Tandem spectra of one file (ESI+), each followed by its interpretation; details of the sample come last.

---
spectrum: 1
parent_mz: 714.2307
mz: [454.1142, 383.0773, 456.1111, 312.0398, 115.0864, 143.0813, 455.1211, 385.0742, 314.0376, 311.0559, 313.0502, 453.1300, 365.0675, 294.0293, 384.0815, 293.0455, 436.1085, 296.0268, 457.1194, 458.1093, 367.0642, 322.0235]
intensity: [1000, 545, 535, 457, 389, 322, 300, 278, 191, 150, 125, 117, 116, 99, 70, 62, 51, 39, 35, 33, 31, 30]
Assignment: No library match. Formula: undetermined. Fragments with one fitting formula: 143.0813 C6H11N2O2+, 115.0864 C5H11N2O+. Elutes at 2.0 min.

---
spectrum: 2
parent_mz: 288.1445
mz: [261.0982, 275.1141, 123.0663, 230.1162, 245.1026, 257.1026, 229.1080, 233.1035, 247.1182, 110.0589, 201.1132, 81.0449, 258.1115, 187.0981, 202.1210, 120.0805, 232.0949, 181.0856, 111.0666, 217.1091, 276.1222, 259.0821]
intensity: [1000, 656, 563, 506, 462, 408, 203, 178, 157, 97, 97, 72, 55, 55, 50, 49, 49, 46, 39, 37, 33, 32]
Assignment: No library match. Formula: undetermined. Neutral losses: CH5N to 257.1026. Fragments with one fitting formula: 123.0663 C5H7N4+, 81.0449 C4H5N2+. Elutes at 2.1 min.

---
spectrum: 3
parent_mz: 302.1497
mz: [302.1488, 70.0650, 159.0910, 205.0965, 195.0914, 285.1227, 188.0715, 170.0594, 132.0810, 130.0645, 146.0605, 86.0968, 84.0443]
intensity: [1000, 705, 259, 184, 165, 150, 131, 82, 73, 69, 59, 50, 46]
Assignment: Tentatively prolyltryptophan, O=C(O)C(Cc1c[nH]c2ccccc12)NC(=O)C1CCCN1 or a related isomer (C16H19N3O3, [M+H]+). Likely class: Carboxylic acids and derivatives. (p = 0.68). Elutes at 2.1 min.
Assigned peaks: 70.0650: C4H8N+; 84.0443: C4H6NO+; 86.0968: C5H12N+; 130.0645: C9H8N+; 132.0810: C9H10N+; 146.0605: C9H8NO+; 159.0910: C10H11N2+; 170.0594: C11H8NO+; 195.0914: C13H11N2+; 205.0965: C11H13N2O2+ loss of C5H7NO; 285.1227: C16H17N2O3+ loss of NH3; 302.1488: C16H20N3O3+ precursor
Structure candidates for C16H19N3O3 [M+H]+, most likely first: prolyltryptophan, O=C(O)C(Cc1c[nH]c2ccccc12)NC(=O)C1CCCN1, p=0.68; something else, p=0.32

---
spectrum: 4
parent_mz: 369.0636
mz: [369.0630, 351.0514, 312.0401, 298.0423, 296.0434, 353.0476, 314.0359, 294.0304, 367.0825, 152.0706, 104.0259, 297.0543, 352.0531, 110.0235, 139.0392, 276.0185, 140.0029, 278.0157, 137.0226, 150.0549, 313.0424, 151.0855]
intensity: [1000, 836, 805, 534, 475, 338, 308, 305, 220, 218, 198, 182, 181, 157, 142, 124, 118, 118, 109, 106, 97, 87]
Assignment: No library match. Formula: undetermined. Fragments with one fitting formula: 152.0706 C8H10NO2+, 139.0392 C7H7O3+, 110.0235 C5H4NO2+. Elutes at 2.2 min.

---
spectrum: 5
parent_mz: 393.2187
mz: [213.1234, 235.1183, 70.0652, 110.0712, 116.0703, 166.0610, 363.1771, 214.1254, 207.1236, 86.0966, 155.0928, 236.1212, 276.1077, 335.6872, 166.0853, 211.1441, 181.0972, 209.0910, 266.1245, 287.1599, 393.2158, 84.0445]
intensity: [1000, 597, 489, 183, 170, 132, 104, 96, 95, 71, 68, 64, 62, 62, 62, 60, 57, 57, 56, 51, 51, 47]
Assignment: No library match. Formula: undetermined. Fragments with one fitting formula: 155.0928 C6H11N4O+, 116.0703 C5H10NO2+, 110.0712 C5H8N3+, 86.0966 C5H12N+, 70.0652 C4H8N+. Possible markers: 110.0712 (histidine immonium), 70.0652 (proline immonium). Elutes at 2.2 min.

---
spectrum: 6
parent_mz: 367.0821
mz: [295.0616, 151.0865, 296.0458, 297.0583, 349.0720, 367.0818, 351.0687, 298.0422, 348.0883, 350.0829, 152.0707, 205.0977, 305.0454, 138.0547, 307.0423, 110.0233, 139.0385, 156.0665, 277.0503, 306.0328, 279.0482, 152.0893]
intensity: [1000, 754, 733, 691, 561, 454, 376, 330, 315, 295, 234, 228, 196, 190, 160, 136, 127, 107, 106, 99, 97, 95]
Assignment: C14H21Cl2N2O5+; most likely C14H20Cl2N2O5 as [M+H]+. No structure assigned. This scan alone may not settle the call. (p = 0.91). Elutes at 2.2 min.
Assigned peaks: 110.0233: C5H4NO2+; 138.0547: C7H8NO2+; 139.0385: C7H7O3+; 151.0865: C8H11N2O+; 152.0707: C8H10NO2+; 205.0977: C11H13N2O2+; 277.0503: C11H15Cl2N2O2+ loss of C3H6O3; 295.0616: C11H17Cl2N2O3+ loss of C3H4O2; 305.0454: C12H15Cl2N2O3+ loss of C2H6O2; 349.0720: C14H19Cl2N2O4+ loss of H2O; 367.0818: C14H21Cl2N2O5+ precursor
Structure candidates for C14H20Cl2N2O5 [M+H]+, most likely first: CC(N)C(=O)NC1C2CC(O)CC(O)=C2C(=O)OC1(C)C(Cl)Cl, p=0.42; CC(N)C(=O)NC1C2C(=C(O)CCC2O)C(=O)OC1(C)C(Cl)Cl, p=0.16; something else, p=0.42

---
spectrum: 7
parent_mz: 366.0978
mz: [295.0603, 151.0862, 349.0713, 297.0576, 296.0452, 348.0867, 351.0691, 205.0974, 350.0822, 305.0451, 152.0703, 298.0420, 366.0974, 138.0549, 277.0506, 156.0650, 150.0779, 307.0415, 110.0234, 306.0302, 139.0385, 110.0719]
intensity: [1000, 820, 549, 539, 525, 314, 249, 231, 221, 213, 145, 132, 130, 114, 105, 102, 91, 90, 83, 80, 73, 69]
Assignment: Ion formula probably C14H22Cl2N3O4+. (p = 0.51). Elutes at 2.2 min.
Assigned peaks: 110.0234: C5H4NO2+; 110.0719: C5H8N3+; 138.0549: C7H8NO2+; 139.0385: C7H7O3+; 151.0862: C8H11N2O+; 152.0703: C8H10NO2+; 156.0650: C7H10NO3+; 205.0974: C11H13N2O2+; 277.0506: C11H15Cl2N2O2+ loss of C3H7NO2; 295.0603: C11H17Cl2N2O3+ loss of C3H5NO; 296.0452: C11H16Cl2NO4+ loss of C3H6N2; 305.0451: C12H15Cl2N2O3+ loss of C2H7NO; 348.0867: C14H20Cl2N3O3+ loss of H2O; 349.0713: C14H19Cl2N2O4+ loss of NH3; 366.0974: C14H22Cl2N3O4+ precursor

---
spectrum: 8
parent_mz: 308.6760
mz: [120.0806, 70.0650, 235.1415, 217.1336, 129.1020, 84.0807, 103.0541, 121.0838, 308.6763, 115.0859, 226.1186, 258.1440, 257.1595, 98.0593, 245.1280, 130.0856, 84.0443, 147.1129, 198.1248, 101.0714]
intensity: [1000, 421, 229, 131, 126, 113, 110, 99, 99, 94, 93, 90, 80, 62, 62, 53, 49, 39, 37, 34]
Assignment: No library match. Formula: undetermined. Fragments with one fitting formula: 103.0541 C8H7+, 84.0807 C5H10N+, 70.0650 C4H8N+. Possible markers: 70.0650 (proline immonium). Elutes at 2.2 min.

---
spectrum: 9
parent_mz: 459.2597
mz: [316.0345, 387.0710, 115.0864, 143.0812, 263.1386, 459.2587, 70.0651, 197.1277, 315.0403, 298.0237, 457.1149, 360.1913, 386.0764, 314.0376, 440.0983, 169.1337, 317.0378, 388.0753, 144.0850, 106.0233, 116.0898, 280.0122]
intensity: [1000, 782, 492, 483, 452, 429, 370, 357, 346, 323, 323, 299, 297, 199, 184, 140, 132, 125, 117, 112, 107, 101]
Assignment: C24H35N4O5+; most likely C24H34N4O5 as [M+H]+. No structure assigned. Elutes at 2.3 min.

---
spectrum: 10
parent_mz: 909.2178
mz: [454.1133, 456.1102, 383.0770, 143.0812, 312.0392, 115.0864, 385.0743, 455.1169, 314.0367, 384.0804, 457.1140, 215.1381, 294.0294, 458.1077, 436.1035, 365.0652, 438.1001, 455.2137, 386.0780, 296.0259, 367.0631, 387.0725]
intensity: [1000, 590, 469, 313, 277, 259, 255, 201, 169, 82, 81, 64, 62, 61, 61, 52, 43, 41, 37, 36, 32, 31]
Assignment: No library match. Formula: undetermined. Fragments with one fitting formula: 143.0812 C6H11N2O2+, 115.0864 C5H11N2O+. Elutes at 2.4 min.

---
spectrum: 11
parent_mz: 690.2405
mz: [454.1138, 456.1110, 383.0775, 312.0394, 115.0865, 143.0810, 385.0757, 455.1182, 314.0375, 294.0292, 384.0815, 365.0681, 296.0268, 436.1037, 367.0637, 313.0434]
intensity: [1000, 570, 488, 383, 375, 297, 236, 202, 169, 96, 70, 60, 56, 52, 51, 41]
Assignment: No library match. Formula: undetermined. Fragments with one fitting formula: 143.0810 C6H11N2O2+, 115.0865 C5H11N2O+. Elutes at 2.4 min.

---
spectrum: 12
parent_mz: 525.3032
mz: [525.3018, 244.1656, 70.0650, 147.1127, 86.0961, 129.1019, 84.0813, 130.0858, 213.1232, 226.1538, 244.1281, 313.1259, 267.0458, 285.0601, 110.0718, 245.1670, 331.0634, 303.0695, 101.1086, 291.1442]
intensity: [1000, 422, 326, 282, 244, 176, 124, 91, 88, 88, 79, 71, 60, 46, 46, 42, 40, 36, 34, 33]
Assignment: Ion formula probably C24H41N6O7+. (p = 0.64). Elutes at 2.9 min.
Assigned peaks: 70.0650: C4H8N+; 84.0813: C5H10N+; 86.0961: C5H12N+; 110.0718: C5H8N3+; 129.1019: C6H13N2O+; 130.0858: C6H12NO2+; 147.1127: C6H15N2O2+; 213.1232: C10H17N2O3+; 244.1281: C10H18N3O4+; 244.1656: C11H22N3O3+; 313.1259: C11H17N6O5+; 525.3018: C24H41N6O7+ precursor

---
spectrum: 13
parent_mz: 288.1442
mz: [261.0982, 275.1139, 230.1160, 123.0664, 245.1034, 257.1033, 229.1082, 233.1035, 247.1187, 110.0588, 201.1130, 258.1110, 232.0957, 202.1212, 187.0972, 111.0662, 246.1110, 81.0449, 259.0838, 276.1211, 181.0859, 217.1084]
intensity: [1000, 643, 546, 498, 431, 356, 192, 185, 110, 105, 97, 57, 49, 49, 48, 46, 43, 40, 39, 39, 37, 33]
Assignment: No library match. Formula: undetermined. Neutral losses: CH5N to 257.1033. Fragments with one fitting formula: 123.0664 C5H7N4+. Elutes at 3.3 min.

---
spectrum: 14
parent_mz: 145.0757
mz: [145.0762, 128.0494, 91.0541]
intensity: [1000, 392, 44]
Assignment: C9H9N2+; most likely C9H8N2 as [M+H]+. No structure assigned. (p = 0.99). Elutes at 3.4 min.
Assigned peaks: 91.0541: C7H7+ loss of C2H2N2; 128.0494: C9H6N+ loss of NH3; 145.0762: C9H9N2+ precursor
Structure candidates for C9H8N2 [M+H]+, most likely first: 2-aminoquinoline, Nc1ccc2ccccc2n1, p=0.13; isoquinolin-1-amine, Nc1nccc2ccccc12, p=0.06; something else, p=0.81

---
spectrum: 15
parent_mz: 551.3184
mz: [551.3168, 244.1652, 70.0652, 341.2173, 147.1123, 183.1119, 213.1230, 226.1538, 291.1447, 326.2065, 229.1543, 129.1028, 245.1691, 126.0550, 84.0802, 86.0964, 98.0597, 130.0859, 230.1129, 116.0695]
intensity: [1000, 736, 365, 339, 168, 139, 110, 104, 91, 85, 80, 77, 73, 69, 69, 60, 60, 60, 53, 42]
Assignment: C26H43N6O7+; most likely C26H42N6O7 as [M+H]+. No structure assigned. Likely class: Polypeptides. (p = 0.83). Elutes at 3.5 min.
Assigned peaks: 70.0652: C4H8N+; 84.0802: C5H10N+; 86.0964: C5H12N+; 98.0597: C5H8NO+; 126.0550: C6H8NO2+; 129.1028: C6H13N2O+; 130.0859: C6H12NO2+; 147.1123: C6H15N2O2+; 183.1119: C9H15N2O2+; 213.1230: C10H17N2O3+; 229.1543: C11H21N2O3+; 230.1129: C9H16N3O4+; 244.1652: C11H22N3O3+; 291.1447: C14H19N4O3+; 326.2065: C16H28N3O4+; 341.2173: C16H29N4O4+; 551.3168: C26H43N6O7+ precursor

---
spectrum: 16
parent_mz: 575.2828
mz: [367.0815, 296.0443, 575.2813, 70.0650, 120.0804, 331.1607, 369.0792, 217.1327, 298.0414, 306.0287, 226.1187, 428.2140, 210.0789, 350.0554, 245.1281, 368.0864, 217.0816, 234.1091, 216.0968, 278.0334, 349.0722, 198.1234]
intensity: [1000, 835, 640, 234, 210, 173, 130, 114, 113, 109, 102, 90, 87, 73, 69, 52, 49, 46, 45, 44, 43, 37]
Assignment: Ion formula C27H39N6O8+; adduct and structure open. Likely class: Polypeptides. (p = 0.99). Elutes at 3.6 min.
Assigned peaks: 70.0650: C4H8N+; 120.0804: C8H10N+; 216.0968: C8H14N3O4+; 217.0816: C8H13N2O5+; 217.1327: C13H17N2O+; 226.1187: C10H16N3O3+; 234.1091: C8H16N3O5+; 245.1281: C14H17N2O2+; 298.0414: C9H8N5O7+; 331.1607: C13H23N4O6+; 369.0792: C12H13N6O8+; 428.2140: C18H30N5O7+; 575.2813: C27H39N6O8+ precursor

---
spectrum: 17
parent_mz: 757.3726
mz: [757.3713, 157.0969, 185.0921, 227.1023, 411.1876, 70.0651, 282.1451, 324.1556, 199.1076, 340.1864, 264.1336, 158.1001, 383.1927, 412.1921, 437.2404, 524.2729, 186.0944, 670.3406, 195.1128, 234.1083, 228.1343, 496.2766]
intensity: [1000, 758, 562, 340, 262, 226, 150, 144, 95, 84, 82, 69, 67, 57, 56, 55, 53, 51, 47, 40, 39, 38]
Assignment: C32H53N8O13+; most likely C32H52N8O13 as [M+H]+. No structure assigned. (p = 0.77). Elutes at 3.6 min.
Assigned peaks: 70.0651: C4H8N+; 157.0969: C7H13N2O2+; 185.0921: C8H13N2O3+; 195.1128: C10H15N2O2+; 199.1076: C9H15N2O3+; 227.1023: C10H15N2O4+; 228.1343: C10H18N3O3+; 234.1083: C8H16N3O5+; 264.1336: C13H18N3O3+; 340.1864: C16H26N3O5+; 496.2766: C23H38N5O7+; 670.3406: C29H48N7O11+ loss of C3H5NO2; 757.3713: C32H53N8O13+ precursor

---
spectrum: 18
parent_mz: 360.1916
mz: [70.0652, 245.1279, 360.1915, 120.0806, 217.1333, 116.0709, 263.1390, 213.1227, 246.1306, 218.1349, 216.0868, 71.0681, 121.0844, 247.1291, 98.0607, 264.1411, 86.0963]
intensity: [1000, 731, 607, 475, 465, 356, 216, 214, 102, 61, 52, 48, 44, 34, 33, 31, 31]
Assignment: Likely Phe-Pro-Pro, NC(Cc1ccccc1)C(=O)N1CCCC1C(=O)N1CCCC1C(=O)O or a close isomer (C19H25N3O4, [M+H]+). Likely class: Polypeptides. (p = 0.75). Elutes at 3.6 min.
Assigned peaks: 70.0652: C4H8N+; 116.0709: C5H10NO2+; 120.0806: C8H10N+; 213.1227: C10H17N2O3+; 217.1333: C13H17N2O+; 245.1279: C14H17N2O2+; 263.1390: C14H19N2O3+ loss of C5H7NO; 360.1915: C19H26N3O4+ precursor
Structure candidates for C19H25N3O4 [M+H]+, most likely first: Phe-Pro-Pro, NC(Cc1ccccc1)C(=O)N1CCCC1C(=O)N1CCCC1C(=O)O, p=0.75; something else, p=0.25

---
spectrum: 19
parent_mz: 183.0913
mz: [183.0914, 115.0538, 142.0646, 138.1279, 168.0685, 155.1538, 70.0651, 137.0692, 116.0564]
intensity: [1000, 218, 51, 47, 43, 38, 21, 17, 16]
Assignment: [M+H]+ of C12H10N2, probably Harman, Cc1nccc2c1[nH]c1ccccc12. Likely class: Harmala alkaloids. (p = 0.86). Elutes at 3.7 min.
Assigned peaks: 115.0538: C9H7+ loss of C3H4N2; 142.0646: C10H8N+ loss of C2H3N; 168.0685: C11H8N2+•; 183.0914: C12H11N2+ precursor
Structure candidates for C12H10N2 [M+H]+, most likely first: Harman, Cc1nccc2c1[nH]c1ccccc12, p=0.86; something else, p=0.14

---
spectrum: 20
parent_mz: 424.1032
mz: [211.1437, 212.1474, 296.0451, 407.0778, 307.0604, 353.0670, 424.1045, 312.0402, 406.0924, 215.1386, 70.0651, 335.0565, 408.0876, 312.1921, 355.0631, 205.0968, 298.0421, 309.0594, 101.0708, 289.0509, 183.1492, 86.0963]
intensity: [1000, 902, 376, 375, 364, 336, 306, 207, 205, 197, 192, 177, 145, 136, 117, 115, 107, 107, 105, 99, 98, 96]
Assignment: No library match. Formula: undetermined. Neutral losses: NH3 to 407.0778, H2O to 406.0924. Fragments with one fitting formula: 101.0708 C4H9N2O+, 86.0963 C5H12N+, 70.0651 C4H8N+. Possible markers: 70.0651 (proline immonium). Elutes at 3.7 min.

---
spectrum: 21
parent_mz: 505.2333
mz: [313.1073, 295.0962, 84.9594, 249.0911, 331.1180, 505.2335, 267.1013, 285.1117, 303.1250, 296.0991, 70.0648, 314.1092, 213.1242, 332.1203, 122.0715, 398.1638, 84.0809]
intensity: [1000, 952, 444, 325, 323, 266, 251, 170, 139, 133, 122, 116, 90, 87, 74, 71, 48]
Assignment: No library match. Formula: undetermined. Fragments with one fitting formula: 122.0715 C6H8N3+, 70.0648 C4H8N+. Elutes at 3.7 min.

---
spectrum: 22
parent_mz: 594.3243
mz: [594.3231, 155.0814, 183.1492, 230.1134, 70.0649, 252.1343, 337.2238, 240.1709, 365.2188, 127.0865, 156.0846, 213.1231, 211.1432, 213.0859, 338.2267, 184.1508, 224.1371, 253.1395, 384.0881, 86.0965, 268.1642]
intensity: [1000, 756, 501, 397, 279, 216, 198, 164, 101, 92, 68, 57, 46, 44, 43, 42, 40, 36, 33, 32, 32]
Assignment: Tentatively CCC(C)C(NC(=O)C1CCCN1C(=O)CNC(=O)C1CCCN1)C(=O)N1CCCC1C(=O)NC(CC(N)=O)C(=O)O or a related isomer (C27H43N7O8, [M+H]+). (p = 0.60). Elutes at 3.7 min.
Assigned peaks: 70.0649: C4H8N+; 86.0965: C5H12N+; 127.0865: C6H11N2O+; 155.0814: C7H11N2O2+; 183.1492: C10H19N2O+; 211.1432: C11H19N2O2+; 213.0859: C9H13N2O4+; 213.1231: C10H17N2O3+; 230.1134: C9H16N3O4+; 240.1709: C12H22N3O2+; 252.1343: C12H18N3O3+; 337.2238: C17H29N4O3+; 365.2188: C18H29N4O4+; 594.3231: C27H44N7O8+ precursor
Structure candidates for C27H43N7O8 [M+H]+, most likely first: CCC(C)C(NC(=O)C1CCCN1C(=O)CNC(=O)C1CCCN1)C(=O)N1CCCC1C(=O)NC(CC(N)=O)C(=O)O, p=0.60; something else, p=0.40

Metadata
Source: Burkholderia
Acquired on: impact
Preparation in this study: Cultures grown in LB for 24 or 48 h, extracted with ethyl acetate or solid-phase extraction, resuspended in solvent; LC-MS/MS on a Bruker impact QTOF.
Strain: Burkholderia multivorans CF-1
Medium: LB
Time: 48 h
Extract: solid-phase extraction
Title: Burkholderia trimethoprim LB
Accession: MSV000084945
